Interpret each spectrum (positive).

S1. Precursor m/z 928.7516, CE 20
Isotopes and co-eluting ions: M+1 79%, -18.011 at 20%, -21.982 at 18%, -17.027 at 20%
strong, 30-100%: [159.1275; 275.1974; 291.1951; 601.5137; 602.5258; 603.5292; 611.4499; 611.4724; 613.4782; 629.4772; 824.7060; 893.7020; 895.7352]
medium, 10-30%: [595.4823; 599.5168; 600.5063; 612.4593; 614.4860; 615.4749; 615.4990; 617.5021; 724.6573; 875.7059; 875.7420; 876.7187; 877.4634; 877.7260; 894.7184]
The ion is C57H102NO8+. A better scan would help confirm this. Retention 6.1 min.

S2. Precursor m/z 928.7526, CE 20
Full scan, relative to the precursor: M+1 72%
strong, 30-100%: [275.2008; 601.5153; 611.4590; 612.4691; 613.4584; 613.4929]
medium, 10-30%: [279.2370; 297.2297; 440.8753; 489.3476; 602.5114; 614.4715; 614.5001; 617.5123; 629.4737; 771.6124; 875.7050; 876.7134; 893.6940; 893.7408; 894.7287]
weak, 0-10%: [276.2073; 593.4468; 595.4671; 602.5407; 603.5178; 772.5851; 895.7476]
The ion is C57H102NO8+. A better scan would help confirm this. Retention 6.1 min.

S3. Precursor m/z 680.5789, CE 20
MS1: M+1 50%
strong, 30-100%: [381.2980 [C23H41O4+]]
medium, 10-30%: [382.3015; 603.5340 [C39H71O4+ (loss of C2H7NO2)]]
weak, 0-10%: [111.1148; 135.1205; 149.1334; 153.1282; 247.2474; 265.2537 [C18H33O+]; 604.5303 [C38H70NO4+ (loss of C3H8O2)]; 680.5759 [C41H78NO6+ (precursor)]]
Likely formula C41H74O6 ([M+NH4]+, ion C41H78NO6+). Likely class: Glycerolipids. Estimated probability 0.99. Retention 6.1 min.

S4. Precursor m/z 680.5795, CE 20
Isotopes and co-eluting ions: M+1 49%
strong, 30-100%: [381.2979 [C23H41O4+]]
medium, 10-30%: [382.3059; 603.5265]
weak, 0-10%: [109.1039; 121.1047; 135.1185; 265.2464; 265.2583; 382.2860; 383.3041; 604.5332 [C38H70NO4+ (loss of C3H8O2)]]
Ion formula probably C41H78NO6+. Retention 6.1 min.

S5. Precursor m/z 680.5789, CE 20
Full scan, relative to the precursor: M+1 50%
strong, 30-100%: [381.3008 [C23H41O4+]; 382.3006]
medium, 10-30%: [603.5319 [C39H71O4+ (loss of C2H7NO2)]]
weak, 0-10%: [109.0988; 111.0767; 121.0995; 121.1065; 135.1207; 165.1159; 247.2390; 265.2500; 266.2761; 267.2629; 383.2937; 383.3145; 603.5021; 604.5416; 664.5347; 680.5813 [C41H78NO6+ (precursor)]]
Ion formula probably C41H78NO6+. Retention 6.1 min.

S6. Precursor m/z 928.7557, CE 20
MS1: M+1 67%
strong, 30-100%: [291.1929; 601.5089 [C38H67NO4+•]; 601.5312; 602.5283 [C39H70O4+•]; 611.4617; 612.4838 [C35H66NO7+]; 613.4714 [C38H63NO5+•]; 615.4923; 617.5029 [C38H67NO5+•]; 771.6094 [C48H83O7+]; 875.7020; 893.7213 [C57H97O7+ (loss of H2O + NH3)]; 894.7216 [C56H96NO7+ (loss of CH6O)]]
medium, 10-30%: [121.1016 [C9H13+]; 261.2301; 273.1837 [C18H25O2+]; 275.1930; 275.2080; 339.2912 [C21H39O3+]; 594.4651 [C39H62O4+•]; 603.5406; 611.4226; 612.4556; 613.5005 [C36H69O7+]; 629.5056; 630.4935 [C35H68NO8+]; 875.7509; 895.7334]
The ion is C57H102NO8+. Likely class: Glycerolipids. A better scan would help confirm this. Estimated probability 0.95. Retention 6.1 min.

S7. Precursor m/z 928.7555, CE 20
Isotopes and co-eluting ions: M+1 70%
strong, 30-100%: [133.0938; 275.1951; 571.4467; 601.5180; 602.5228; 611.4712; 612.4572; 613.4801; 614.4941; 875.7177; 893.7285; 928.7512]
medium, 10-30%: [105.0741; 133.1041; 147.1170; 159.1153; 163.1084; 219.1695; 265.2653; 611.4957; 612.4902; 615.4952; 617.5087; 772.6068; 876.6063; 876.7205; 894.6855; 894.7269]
The ion is C57H102NO8+. A better scan would help confirm this. Retention 6.1 min.

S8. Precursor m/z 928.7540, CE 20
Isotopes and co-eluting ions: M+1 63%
strong, 30-100%: [275.2038; 489.3399 [C26H49O8+]; 595.4781 [C35H65NO6+•]; 601.5109; 601.5386 [C36H73O6+]; 602.4811 [C37H64NO5+]; 602.5148; 611.4384 [C34H61NO8+•]; 611.4709; 612.4741 [C39H64O5+•]; 613.4822 [C39H65O5+]; 630.4755 [C38H64NO6+]; 875.7237 [C53H97NO8+•]; 876.7092 [C56H94NO6+ (loss of CH8O2)]; 893.7034; 928.7658 [C57H102NO8+ (precursor)]]
medium, 10-30%: [352.2522; 569.4328; 595.4590 [C35H63O7+]; 601.4754; 604.5080 [C38H68O5+•]; 614.4923 [C39H66O5+•]; 615.4968 [C39H67O5+]; 617.5311; 629.4523; 835.6619; 877.7153 [C56H95NO6+•]; 894.7165 [C56H96NO7+ (loss of CH6O)]]
The ion is C57H102NO8+. Likely class: Glycerolipids. A better scan would help confirm this. Estimated probability 0.95. Retention 6.1 min.

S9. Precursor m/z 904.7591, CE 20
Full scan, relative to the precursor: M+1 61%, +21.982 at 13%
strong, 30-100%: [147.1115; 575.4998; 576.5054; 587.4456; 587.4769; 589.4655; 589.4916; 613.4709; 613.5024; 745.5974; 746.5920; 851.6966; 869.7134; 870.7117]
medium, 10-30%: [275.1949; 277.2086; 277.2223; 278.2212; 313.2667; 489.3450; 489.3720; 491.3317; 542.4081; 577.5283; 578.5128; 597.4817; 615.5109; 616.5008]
The ion is C55H102NO8+. A better scan would help confirm this. Retention 6.1 min.

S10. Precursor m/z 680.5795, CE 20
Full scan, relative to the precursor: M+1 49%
strong, 30-100%: [381.2992 [C23H41O4+]; 382.3013]
medium, 10-30%: [603.5303; 604.5327 [C38H70NO4+ (loss of C3H8O2)]]
weak, 0-10%: [109.0929; 109.1024; 135.1182; 149.1319; 247.2425; 265.2478; 374.0300; 604.5765]
Ion formula probably C41H78NO6+. Retention 6.1 min.

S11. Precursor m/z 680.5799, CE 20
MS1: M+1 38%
strong, 30-100%: [381.2990 [C23H41O4+]]
medium, 10-30%: [382.3040; 603.5260; 604.5335 [C38H70NO4+ (loss of C3H8O2)]]
weak, 0-10%: [109.1049; 111.1198; 135.1194; 149.1302; 151.1528; 153.1267; 247.2328; 264.0569; 265.2466; 382.2729; 383.2306; 603.5602; 604.4257; 605.5468]
Ion formula probably C41H78NO6+. Retention 6.1 min.

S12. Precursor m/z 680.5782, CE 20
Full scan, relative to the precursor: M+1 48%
strong, 30-100%: [381.2989 [C23H41O4+]]
medium, 10-30%: [265.2412; 382.3040; 603.5365 [C39H71O4+ (loss of C2H7NO2)]]
weak, 0-10%: [111.1164; 118.9808; 121.1026; 135.1195; 149.1292; 149.1384; 265.2570; 383.2961; 383.3146; 603.5112; 604.5301 [C38H70NO4+ (loss of C3H8O2)]; 605.5589; 680.5728]
Ion formula probably C41H78NO6+. Retention 6.1 min.

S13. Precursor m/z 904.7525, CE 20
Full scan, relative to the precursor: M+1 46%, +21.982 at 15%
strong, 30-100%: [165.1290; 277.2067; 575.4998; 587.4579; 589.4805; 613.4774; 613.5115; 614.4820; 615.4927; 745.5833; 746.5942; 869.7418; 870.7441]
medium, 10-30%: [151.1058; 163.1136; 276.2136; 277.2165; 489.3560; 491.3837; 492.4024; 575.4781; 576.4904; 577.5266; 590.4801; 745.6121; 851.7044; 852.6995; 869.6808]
The ion is C55H102NO8+. A better scan would help confirm this. Retention 6.1 min.

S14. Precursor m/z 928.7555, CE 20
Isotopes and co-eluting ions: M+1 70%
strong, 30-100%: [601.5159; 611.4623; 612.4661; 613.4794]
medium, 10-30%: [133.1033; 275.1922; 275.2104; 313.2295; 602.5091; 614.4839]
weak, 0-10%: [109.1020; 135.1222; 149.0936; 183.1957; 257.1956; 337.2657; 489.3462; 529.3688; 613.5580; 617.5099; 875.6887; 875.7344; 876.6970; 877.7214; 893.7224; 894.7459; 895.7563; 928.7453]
The ion is C57H102NO8+. A better scan would help confirm this. Retention 6.1 min.

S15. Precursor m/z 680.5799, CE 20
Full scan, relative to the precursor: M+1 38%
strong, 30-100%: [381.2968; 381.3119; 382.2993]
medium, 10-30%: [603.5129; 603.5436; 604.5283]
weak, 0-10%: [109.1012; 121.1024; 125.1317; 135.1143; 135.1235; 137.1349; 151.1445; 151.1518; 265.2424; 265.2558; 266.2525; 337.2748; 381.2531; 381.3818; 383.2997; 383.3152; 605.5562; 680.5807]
Ion formula probably C41H78NO6+. A better scan would help confirm this. Retention 6.1 min.

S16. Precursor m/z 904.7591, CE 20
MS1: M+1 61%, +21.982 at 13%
strong, 30-100%: [311.2642; 312.2874; 575.4999 [C37H67O4+]; 589.4899; 595.9271; 613.4706 [C35H65O8+]; 613.5130; 614.4913 [C39H66O5+•]; 745.5964 [C46H81O7+]; 852.7072 [C54H94NO6+ (loss of CH8O2)]; 869.6974; 870.7454]
medium, 10-30%: [155.1372; 217.1550; 227.0923 [C11H15O5+]; 239.2422; 492.4106; 493.3982; 576.4977 [C36H66NO4+]; 578.5048; 587.4820; 746.5984; 755.6082; 795.6522; 851.7158 [C55H95O6+ (loss of 2 H2O + NH3)]; 869.7388; 871.7031; 886.7412]
The ion is C55H102NO8+. Likely class: Glycerolipids. A better scan would help confirm this. Estimated probability 0.97. Retention 6.1 min.

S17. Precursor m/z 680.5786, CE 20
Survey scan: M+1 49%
strong, 30-100%: [381.2986 [C23H41O4+]]
medium, 10-30%: [382.3048]
weak, 0-10%: [107.0859; 109.1021; 121.1031; 135.1172 [C10H15+]; 149.1332; 247.2462; 265.2445; 265.2562; 381.0534; 603.5366 [C39H71O4+ (loss of C2H7NO2)]; 604.5428]
Likely formula C41H74O6 ([M+NH4]+, ion C41H78NO6+). Likely class: Glycerolipids. Estimated probability 0.99. Retention 6.1 min.

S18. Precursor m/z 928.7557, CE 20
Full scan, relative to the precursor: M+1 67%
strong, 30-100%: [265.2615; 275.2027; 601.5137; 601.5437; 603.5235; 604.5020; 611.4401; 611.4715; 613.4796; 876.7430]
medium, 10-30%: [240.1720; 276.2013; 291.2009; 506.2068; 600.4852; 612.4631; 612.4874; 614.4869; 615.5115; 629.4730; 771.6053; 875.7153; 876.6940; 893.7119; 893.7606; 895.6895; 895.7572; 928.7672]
The ion is C57H102NO8+. A better scan would help confirm this. Retention 6.1 min.

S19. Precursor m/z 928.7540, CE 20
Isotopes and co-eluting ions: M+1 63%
strong, 30-100%: [601.5154 [C39H69O4+]; 611.4725 [C35H65NO7+•]; 612.4755 [C39H64O5+•]; 613.4813 [C39H65O5+]; 614.4781 [C38H64NO5+]; 875.7171 [C57H95O6+ (loss of 2 H2O + NH3)]]
medium, 10-30%: [129.0735; 161.1315 [C12H17+]; 275.2002 [C18H27O2+]; 275.2133; 489.3552 [C30H49O5+]; 557.4551 [C36H61O4+]; 594.4575; 595.3755; 602.4952; 602.5180; 611.4132; 611.4451; 613.4433 [C38H61O6+]; 615.4908; 617.5261; 629.4756 [C39H65O6+]; 771.6371 [C48H85NO6+•]; 876.7270 [C53H98NO8+ (loss of C4H4)]; 893.7188 [C57H97O7+ (loss of H2O + NH3)]; 894.6924]
weak, 0-10%: [314.2269; 503.4104 [C32H55O4+]]
The ion is C57H102NO8+. Likely class: Glycerolipids. A better scan would help confirm this. Estimated probability 0.95. Retention 6.1 min.

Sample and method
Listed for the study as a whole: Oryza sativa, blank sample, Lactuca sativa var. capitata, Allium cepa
MS platform: Waters Xevo G2 Q-Tof
Run details: tissue: seed; cultivar: Kizakino natane; organism: Brassica napus
Project: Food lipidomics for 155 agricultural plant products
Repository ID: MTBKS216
